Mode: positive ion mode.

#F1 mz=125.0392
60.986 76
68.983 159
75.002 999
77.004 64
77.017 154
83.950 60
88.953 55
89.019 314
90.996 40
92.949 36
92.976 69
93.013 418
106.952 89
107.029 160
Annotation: Reads as aluminium adduct ion (AlC2H10O4+). (p = 0.68). RT = 4.7 min

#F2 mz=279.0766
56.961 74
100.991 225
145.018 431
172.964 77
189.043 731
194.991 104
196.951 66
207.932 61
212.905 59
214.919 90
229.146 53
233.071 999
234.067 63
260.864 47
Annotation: Reads as metal adduct ion. (p = 0.82). RT = 4.7 min

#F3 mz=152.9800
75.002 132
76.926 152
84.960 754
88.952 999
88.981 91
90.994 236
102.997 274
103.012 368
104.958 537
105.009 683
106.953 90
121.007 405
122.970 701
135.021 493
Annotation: Reads as inorganic or metal-containing ion. This scan alone may not settle the call. (p = 0.78). RT = 4.7 min

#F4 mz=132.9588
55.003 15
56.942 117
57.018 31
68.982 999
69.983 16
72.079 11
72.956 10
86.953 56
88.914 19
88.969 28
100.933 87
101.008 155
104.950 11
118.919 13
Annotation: Reads as inorganic or metal-containing ion. (p = 0.80). RT = 4.7 min

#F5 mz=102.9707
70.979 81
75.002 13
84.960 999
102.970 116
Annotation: Reads as inorganic or metal-containing ion. (p = 0.80). RT = 4.7 min

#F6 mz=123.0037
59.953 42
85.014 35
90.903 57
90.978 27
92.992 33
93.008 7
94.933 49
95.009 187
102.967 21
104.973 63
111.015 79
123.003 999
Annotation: Reads as inorganic or metal-containing ion. This scan alone may not settle the call. (p = 0.72). RT = 4.7 min

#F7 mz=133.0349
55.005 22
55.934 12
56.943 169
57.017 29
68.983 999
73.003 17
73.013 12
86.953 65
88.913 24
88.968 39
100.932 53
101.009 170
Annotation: Reads as magnesium adduct ion (MgC3H9O4+). (p = 0.74). RT = 4.8 min

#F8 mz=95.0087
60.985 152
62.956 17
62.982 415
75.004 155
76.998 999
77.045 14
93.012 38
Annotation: Losses from the precursor: H2O to 76.998, CH4O to 62.982. RT = 4.8 min

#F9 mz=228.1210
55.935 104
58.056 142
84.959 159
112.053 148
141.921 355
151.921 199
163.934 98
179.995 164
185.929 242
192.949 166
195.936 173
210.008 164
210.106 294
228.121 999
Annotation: Composition C9H19NNaO4+; not identified further. Another ion of the same compound would help confirm this. Much of the strong signal is not assigned to this ion. RT = 4.8 min

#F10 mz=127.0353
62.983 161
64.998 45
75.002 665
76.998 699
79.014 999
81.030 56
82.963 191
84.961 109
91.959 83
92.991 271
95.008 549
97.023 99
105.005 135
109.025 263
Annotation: Reads as magnesium adduct ion (MgC3H7N2O2+). (p = 0.71). RT = 4.9 min

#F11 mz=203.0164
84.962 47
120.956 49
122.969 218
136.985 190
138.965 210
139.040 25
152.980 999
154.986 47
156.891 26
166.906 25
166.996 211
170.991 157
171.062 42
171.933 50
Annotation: Reads as inorganic or metal-containing ion. (p = 0.80). RT = 4.9 min

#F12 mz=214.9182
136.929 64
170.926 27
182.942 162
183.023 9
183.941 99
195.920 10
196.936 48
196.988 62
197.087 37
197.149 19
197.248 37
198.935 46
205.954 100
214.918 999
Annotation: Reads as inorganic or metal-containing ion. This scan alone may not settle the call. (p = 0.78). RT = 4.9 min

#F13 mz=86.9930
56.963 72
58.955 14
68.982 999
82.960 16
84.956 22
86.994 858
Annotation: Reads as inorganic or metal-containing ion. This scan alone may not settle the call. (p = 0.75). RT = 4.9 min

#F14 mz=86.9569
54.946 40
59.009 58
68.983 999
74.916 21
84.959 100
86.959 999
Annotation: Reads as inorganic or metal-containing ion. (p = 0.80). RT = 5.0 min

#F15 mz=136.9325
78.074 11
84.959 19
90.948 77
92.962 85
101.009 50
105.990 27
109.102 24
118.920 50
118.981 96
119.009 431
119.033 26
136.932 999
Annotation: Reads as inorganic or metal-containing ion. (p = 0.80). RT = 5.0 min

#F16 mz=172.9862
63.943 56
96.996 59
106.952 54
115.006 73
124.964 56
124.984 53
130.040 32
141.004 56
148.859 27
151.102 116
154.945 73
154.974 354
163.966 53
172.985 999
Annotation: Reads as inorganic or metal-containing ion. This scan alone may not settle the call. (p = 0.78). RT = 5.0 min

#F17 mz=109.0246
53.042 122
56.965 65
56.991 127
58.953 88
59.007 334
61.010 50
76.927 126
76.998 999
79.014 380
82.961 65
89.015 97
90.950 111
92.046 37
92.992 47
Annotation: Losses from the precursor: CH2O to 79.014, CH4O to 76.998. RT = 5.0 min

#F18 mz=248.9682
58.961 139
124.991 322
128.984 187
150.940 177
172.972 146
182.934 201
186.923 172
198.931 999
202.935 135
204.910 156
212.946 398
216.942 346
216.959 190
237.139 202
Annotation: Losses from the precursor: CH4O to 216.942, 2 H2O to 212.946. RT = 5.1 min

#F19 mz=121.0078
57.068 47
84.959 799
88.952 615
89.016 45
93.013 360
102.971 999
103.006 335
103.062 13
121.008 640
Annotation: Reads as inorganic or metal-containing ion. (p = 0.80). RT = 5.1 min

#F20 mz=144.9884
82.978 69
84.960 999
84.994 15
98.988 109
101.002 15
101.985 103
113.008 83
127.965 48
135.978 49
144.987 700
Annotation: Reads as inorganic or metal-containing ion. (p = 0.80). RT = 5.1 min

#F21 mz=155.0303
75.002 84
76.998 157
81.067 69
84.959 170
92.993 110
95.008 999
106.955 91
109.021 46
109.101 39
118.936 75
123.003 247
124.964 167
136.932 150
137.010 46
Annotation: Losses from the precursor: CH4O to 123.003, C2H4O2 to 95.008. RT = 5.1 min

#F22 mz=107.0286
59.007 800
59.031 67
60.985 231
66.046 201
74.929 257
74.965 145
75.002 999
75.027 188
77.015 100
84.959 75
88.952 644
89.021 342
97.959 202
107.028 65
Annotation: Losses from the precursor: CH4O to 75.002, C2H6O to 60.985. RT = 5.1 min

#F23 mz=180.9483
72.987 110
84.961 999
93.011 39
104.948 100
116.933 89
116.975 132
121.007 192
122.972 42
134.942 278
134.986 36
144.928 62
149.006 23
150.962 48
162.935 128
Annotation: Reads as inorganic or metal-containing ion. (p = 0.80). RT = 5.1 min

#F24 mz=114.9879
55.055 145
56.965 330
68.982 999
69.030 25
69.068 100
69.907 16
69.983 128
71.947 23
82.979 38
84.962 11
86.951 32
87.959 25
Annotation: Reads as inorganic or metal-containing ion. (p = 0.80). RT = 5.2 min

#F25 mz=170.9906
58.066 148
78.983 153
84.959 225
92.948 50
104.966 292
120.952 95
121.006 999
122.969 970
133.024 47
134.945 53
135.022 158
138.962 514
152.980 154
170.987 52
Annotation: Reads as inorganic or metal-containing ion. (p = 0.80). RT = 5.2 min

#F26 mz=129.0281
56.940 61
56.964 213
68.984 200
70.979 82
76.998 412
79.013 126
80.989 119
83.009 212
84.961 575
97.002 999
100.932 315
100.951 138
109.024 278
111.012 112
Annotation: Reads as inorganic or metal-containing ion. This scan alone may not settle the call. (p = 0.76). RT = 5.2 min

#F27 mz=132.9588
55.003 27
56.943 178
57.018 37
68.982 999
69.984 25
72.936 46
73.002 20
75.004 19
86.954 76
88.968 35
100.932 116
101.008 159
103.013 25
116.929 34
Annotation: Reads as inorganic or metal-containing ion. (p = 0.80). RT = 5.2 min

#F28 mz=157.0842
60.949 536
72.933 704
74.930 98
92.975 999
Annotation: Composition C6H14NaO3+; not identified further. Another ion of the same compound would help confirm this. Much of the strong signal is not assigned to this ion. RT = 5.2 min

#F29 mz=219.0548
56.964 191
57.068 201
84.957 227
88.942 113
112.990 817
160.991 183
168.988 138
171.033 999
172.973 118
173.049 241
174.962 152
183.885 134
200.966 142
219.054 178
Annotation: Reads as calcium adduct ion (CaC7H15O5+). This scan alone may not settle the call. (p = 0.91). RT = 5.3 min

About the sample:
Acquired on: 6545 Q-TOF LC/MS
Run type: blank
Study: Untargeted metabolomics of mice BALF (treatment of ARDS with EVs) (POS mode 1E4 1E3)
